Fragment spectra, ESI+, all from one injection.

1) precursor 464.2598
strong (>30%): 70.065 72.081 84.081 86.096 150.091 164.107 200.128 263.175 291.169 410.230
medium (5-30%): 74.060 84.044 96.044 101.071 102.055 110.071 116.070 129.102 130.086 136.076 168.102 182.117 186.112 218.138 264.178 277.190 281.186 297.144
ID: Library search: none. No formula scored well. Losses from the precursor: 3 H2O to 410.230. By mass alone: 136.076 C8H10NO+, 116.070 C5H10NO2+, 110.071 C5H8N3+, 102.055 C4H8NO2+, 101.071 C4H9N2O+, 86.096 C5H12N+, 84.081 C5H10N+, 84.044 C4H6NO+, 74.060 C3H8NO+, 72.081 C4H10N+, 70.065 C4H8N+. Elutes at 1.1 min.

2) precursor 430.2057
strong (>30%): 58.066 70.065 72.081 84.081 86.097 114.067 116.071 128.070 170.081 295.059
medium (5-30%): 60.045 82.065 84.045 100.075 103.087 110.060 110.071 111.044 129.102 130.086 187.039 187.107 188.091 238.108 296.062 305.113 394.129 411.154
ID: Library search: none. No formula scored well. By mass alone: 116.071 C5H10NO2+, 110.071 C5H8N3+, 103.087 C4H11N2O+, 86.097 C5H12N+, 84.081 C5H10N+, 84.045 C4H6NO+, 82.065 C5H8N+, 72.081 C4H10N+, 70.065 C4H8N+, 60.045 C2H6NO+, 58.066 C3H8N+. Elutes at 0.9 min.

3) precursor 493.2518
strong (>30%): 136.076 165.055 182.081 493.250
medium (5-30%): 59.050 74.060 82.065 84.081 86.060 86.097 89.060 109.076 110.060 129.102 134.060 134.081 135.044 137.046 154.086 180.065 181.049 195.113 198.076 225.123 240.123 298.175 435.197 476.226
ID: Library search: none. Ranked ion formulas (unconfirmed): C25H37N2O8+ (score 0.37, explains 95%); C23H38N2NaO8+ (score 0.12, explains 100%). Losses from the precursor: NH3 to 476.226. By mass alone: 134.081 C5H12NO3+, 109.076 C6H9N2+, 89.060 C4H9O2+, 86.097 C5H12N+, 86.060 C4H8NO+, 84.081 C5H10N+, 82.065 C5H8N+, 74.060 C3H8NO+, 59.050 C3H7O+. Elutes at 0.4 min.

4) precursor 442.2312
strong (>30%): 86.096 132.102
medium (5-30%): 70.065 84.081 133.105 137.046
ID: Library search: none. No formula scored well. By mass alone: 86.096 C5H12N+, 84.081 C5H10N+, 70.065 C4H8N+. Elutes at 0.4 min.

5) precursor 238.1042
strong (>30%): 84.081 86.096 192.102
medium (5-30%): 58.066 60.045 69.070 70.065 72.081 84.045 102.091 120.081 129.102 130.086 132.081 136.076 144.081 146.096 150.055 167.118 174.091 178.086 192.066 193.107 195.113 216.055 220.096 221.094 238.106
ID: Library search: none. No formula scored well. By mass alone: 86.096 C5H12N+, 84.081 C5H10N+, 84.045 C4H6NO+, 72.081 C4H10N+, 70.065 C4H8N+, 69.070 C5H9+, 60.045 C2H6NO+, 58.066 C3H8N+. Elutes at 0.6 min.

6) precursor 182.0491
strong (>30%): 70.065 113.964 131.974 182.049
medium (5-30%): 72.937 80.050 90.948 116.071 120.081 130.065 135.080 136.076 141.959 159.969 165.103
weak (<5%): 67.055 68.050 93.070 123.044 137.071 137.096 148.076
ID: Likely iron adduct ion: FeC7H14N2+. Elutes at 0.8 min.

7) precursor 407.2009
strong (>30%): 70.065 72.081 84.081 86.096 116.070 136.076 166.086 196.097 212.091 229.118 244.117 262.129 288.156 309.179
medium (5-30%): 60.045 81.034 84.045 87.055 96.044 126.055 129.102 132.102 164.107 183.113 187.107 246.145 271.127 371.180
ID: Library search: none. Ranked ion formulas (unconfirmed): C17H31N2O9+ (score 0.51, explains 100%). If right, neutral C17H30N2O9, [M+H]+. Under C17H31N2O9+: fragments: 371.180 C17H27N2O7+, 309.179 C16H25N2O4+, 271.127 C12H19N2O5+, 262.129 C11H20NO6+, 244.117 C11H18NO5+, 229.118 C10H17N2O4+, 212.091 C10H14NO4+, 196.097 C10H14NO3+, 187.107 C8H15N2O3+, 183.113 C9H15N2O2+, 166.086 C9H12NO2+, 164.107 C10H14NO+, 136.076 C8H10NO+, 132.102 C6H14NO2+, 129.102 C6H13N2O+, 126.055 C6H8NO2+, 116.070 C5H10NO2+, 96.044 C5H6NO+, 87.055 C3H7N2O+, 86.096 C5H12N+, 84.081 C5H10N+, 84.045 C4H6NO+, 81.034 C5H5O+, 72.081 C4H10N+, 70.065 C4H8N+, 60.045 C2H6NO+. Losses from the precursor: 2 H2O to 371.180. Elutes at 0.9 min.

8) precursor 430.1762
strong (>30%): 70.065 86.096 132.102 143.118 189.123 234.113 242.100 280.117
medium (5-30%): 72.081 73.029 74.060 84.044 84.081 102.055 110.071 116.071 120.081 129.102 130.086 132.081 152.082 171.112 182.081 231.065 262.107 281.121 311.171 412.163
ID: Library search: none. No formula scored well. By mass alone: 132.081 C9H10N+, 130.086 C6H12NO2+, 120.081 C8H10N+, 116.071 C5H10NO2+, 102.055 C4H8NO2+, 86.096 C5H12N+, 84.081 C5H10N+, 84.044 C4H6NO+, 74.060 C3H8NO+, 73.029 C3H5O2+, 72.081 C4H10N+, 70.065 C4H8N+. Elutes at 0.7 min.

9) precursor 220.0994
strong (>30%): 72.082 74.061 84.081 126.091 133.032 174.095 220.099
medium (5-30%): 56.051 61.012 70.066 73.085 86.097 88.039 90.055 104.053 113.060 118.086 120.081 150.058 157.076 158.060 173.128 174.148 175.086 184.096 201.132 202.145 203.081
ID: Likely formula C9H17NO3S ([M+H]+, ion C9H18NO3S+). Likely class: Carboxylic acids and derivatives. A better scan would help confirm this. Elutes at 0.5 min.
Candidates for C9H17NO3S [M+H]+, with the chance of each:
- CSCCC(NC(C)C(C)=O)C(=O)O (in silico), p=0.09
- 2-(2-methylpropanoylamino)-4-methylsulfanylbutanoic acid, CSCCC(NC(=O)C(C)C)C(=O)O (in silico), p=0.03
- something else, p=0.88
Peak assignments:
- 220.099 C9H18NO3S+ (precursor)
- 184.096 C9H14NO3+ (loss of H4S)
- 174.095 C8H16NOS+ (loss of CH2O2)
- 150.058 C5H12NO2S+ (loss of C4H6O)
- 133.032 C5H9O2S+ (loss of C4H9NO)
- 126.091 C7H12NO+ (loss of C2H6O2S)
- 120.081 C8H10N+
- 118.086 C5H12NO2+
- 113.060 C6H9O2+
- 104.053 C4H10NS+
- 90.055 C3H8NO2+
- 88.039 C3H6NO2+
- 86.097 C5H12N+
- 84.081 C5H10N+

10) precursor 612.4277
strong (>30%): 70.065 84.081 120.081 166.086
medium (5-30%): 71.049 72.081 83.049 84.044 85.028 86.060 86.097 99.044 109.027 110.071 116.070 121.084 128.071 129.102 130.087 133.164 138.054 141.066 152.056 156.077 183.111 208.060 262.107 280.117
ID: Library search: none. No formula scored well. By mass alone: 130.087 C6H12NO2+, 128.071 C6H10NO2+, 120.081 C8H10N+, 116.070 C5H10NO2+, 86.097 C5H12N+, 86.060 C4H8NO+, 85.028 C4H5O2+, 84.081 C5H10N+, 84.044 C4H6NO+, 83.049 C5H7O+, 72.081 C4H10N+, 70.065 C4H8N+. Elutes at 0.6 min.

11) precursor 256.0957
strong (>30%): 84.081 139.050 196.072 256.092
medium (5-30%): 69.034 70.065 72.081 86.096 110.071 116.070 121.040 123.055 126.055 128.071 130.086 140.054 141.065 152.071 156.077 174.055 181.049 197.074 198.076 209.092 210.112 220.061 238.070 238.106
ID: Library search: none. No formula scored well. By mass alone: 116.070 C5H10NO2+, 86.096 C5H12N+, 84.081 C5H10N+, 72.081 C4H10N+, 70.065 C4H8N+, 69.034 C4H5O+. Elutes at 0.4 min.

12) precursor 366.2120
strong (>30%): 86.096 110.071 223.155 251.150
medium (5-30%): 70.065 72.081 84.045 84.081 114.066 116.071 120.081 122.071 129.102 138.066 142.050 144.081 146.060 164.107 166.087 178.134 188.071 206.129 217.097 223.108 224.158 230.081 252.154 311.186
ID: Likely formula C17H27N5O4 ([M+H]+, ion C17H28N5O4+). Likely class: Carboxylic acids and derivatives. Elutes at 1.1 min.
Candidates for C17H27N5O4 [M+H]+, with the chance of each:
- CCC(C)C(NC(=O)C(N)Cc1cnc[nH]1)C(=O)N1CCCC1C(=O)O, p=0.17
- CC(C)CC(NC(=O)C(N)Cc1cnc[nH]1)C(=O)N1CCCC1C(=O)O, p=0.16
- something else, p=0.67
Peak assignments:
- 251.150 C12H19N4O2+
- 223.155 C11H19N4O+
- 223.108 C11H15N2O3+
- 217.097 C12H13N2O2+
- 206.129 C11H16N3O+
- 188.071 C11H10NO2+
- 178.134 C10H16N3+
- 166.087 C9H12NO2+
- 164.107 C10H14NO+
- 146.060 C9H8NO+
- 144.081 C10H10N+
- 142.050 C6H8NO3+
- 138.066 C6H8N3O+
- 129.102 C6H13N2O+
- 122.071 C6H8N3+
- 120.081 C8H10N+
- 116.071 C5H10NO2+
- 114.066 C4H8N3O+
- 110.071 C5H8N3+
- 86.096 C5H12N+
- 84.081 C5H10N+
- 84.045 C4H6NO+
- 72.081 C4H10N+
- 70.065 C4H8N+

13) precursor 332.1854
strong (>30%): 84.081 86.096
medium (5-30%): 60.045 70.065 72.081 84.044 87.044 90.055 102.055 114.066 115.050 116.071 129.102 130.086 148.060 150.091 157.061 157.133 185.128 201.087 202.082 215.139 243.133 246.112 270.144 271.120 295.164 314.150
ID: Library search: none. No formula scored well. By mass alone: 130.086 C6H12NO2+, 116.071 C5H10NO2+, 115.050 C4H7N2O2+, 114.066 C4H8N3O+, 102.055 C4H8NO2+, 90.055 C3H8NO2+, 87.044 C4H7O2+, 86.096 C5H12N+, 84.081 C5H10N+, 84.044 C4H6NO+, 72.081 C4H10N+, 70.065 C4H8N+, 60.045 C2H6NO+. Elutes at 0.6 min.

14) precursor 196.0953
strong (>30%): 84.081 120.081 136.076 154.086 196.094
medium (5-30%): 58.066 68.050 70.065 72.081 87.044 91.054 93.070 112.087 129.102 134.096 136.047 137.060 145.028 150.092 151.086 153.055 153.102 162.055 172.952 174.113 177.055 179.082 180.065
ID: Tentative composition C8H15NNaO3+. The call may need more than this one scan. Elutes at 1.0 min.
Candidates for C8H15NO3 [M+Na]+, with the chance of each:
- N-acetyl-l-leucine, CC(=O)NC(CC(C)C)C(=O)O, p=0.17
- N-Acetyl-allo-isoleucine, CCC(C)C(NC(C)=O)C(=O)O, p=0.06
- something else, p=0.77
Peak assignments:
- 196.094 C8H15NNaO3+ (precursor)
- 154.086 C8H12NO2+ (loss of H3NaO)
- 137.060 C8H9O2+ (loss of H6NNaO)
- 136.076 C8H10NO+ (loss of H5NaO2)
- 120.081 C8H10N+ (loss of H5NaO3)
- 93.070 C7H9+
- 91.054 C7H7+
- 87.044 C4H7O2+
- 84.081 C5H10N+
- 72.081 C4H10N+
- 70.065 C4H8N+
- 68.050 C4H6N+
- 58.066 C3H8N+

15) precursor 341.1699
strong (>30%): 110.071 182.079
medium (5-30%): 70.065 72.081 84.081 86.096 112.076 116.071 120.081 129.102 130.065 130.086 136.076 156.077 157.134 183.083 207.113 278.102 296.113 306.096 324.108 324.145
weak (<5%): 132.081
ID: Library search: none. No formula scored well. By mass alone: 130.065 C9H8N+, 129.102 C6H13N2O+, 120.081 C8H10N+, 116.071 C5H10NO2+, 86.096 C5H12N+, 84.081 C5H10N+, 72.081 C4H10N+, 70.065 C4H8N+. Elutes at 0.6 min.

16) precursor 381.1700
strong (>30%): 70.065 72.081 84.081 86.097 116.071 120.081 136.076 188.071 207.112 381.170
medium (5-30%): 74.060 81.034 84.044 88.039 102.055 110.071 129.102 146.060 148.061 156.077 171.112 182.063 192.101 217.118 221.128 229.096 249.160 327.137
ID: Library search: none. Ranked ion formulas (unconfirmed): C16H25N6O3S+ (score 0.18, explains 100%). By mass alone: 136.076 C8H10NO+, 120.081 C8H10N+, 116.071 C5H10NO2+, 110.071 C5H8N3+, 102.055 C4H8NO2+, 88.039 C3H6NO2+, 86.097 C5H12N+, 84.081 C5H10N+, 84.044 C4H6NO+, 81.034 C5H5O+, 74.060 C3H8NO+, 72.081 C4H10N+, 70.065 C4H8N+. Elutes at 0.8 min.

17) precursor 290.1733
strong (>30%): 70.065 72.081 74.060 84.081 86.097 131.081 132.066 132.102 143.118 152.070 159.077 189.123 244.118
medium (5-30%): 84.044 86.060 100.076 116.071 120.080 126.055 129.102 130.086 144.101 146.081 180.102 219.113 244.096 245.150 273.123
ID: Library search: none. No formula scored well. By mass alone: 146.081 C6H12NO3+, 132.102 C6H14NO2+, 132.066 C5H10NO3+, 120.080 C8H10N+, 116.071 C5H10NO2+, 86.097 C5H12N+, 86.060 C4H8NO+, 84.081 C5H10N+, 84.044 C4H6NO+, 74.060 C3H8NO+, 72.081 C4H10N+, 70.065 C4H8N+. Elutes at 1.1 min.

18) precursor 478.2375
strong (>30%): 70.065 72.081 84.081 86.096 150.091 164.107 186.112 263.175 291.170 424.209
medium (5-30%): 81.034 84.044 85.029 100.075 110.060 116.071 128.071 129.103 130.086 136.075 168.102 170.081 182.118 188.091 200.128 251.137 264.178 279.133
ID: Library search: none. No formula scored well. By mass alone: 164.107 C10H14NO+, 129.103 C6H13N2O+, 116.071 C5H10NO2+, 86.096 C5H12N+, 85.029 C4H5O2+, 84.081 C5H10N+, 84.044 C4H6NO+, 81.034 C5H5O+, 72.081 C4H10N+, 70.065 C4H8N+. Elutes at 0.8 min.

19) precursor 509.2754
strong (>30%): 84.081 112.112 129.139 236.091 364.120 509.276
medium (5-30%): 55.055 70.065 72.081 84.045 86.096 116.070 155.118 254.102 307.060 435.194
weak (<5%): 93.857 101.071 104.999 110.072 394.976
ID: Likely formula C28H36N4O5 ([M+H]+, ion C28H37N4O5+). A better scan would help confirm this. Elutes at 1.2 min.
Peak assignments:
- 509.276 C28H37N4O5+ (precursor)
- 435.194 C25H27N2O5+ (loss of C3H10N2)
- 364.120 C21H18NO5+
- 307.060 C18H11O5+
- 254.102 C12H16NO5+
- 236.091 C12H14NO4+
- 155.118 C8H15N2O+
- 129.139 C7H17N2+
- 116.070 C5H10NO2+
- 112.112 C7H14N+
- 110.072 C5H8N3+
- 101.071 C4H9N2O+
- 86.096 C5H12N+
- 84.081 C5H10N+
- 84.045 C4H6NO+
- 72.081 C4H10N+
- 70.065 C4H8N+
- 55.055 C4H7+

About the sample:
Source: Mus musculus
Instrument: Q Exactive
Study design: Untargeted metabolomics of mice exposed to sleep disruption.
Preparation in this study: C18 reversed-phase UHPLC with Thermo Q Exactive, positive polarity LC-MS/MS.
Run details: treatment: sleep disruption (group not specified); strain: C57BL/6N; method: C18 reversed-phase UHPLC, positive mode, Q Exactive
Data set: ONR MouseStudy
MassIVE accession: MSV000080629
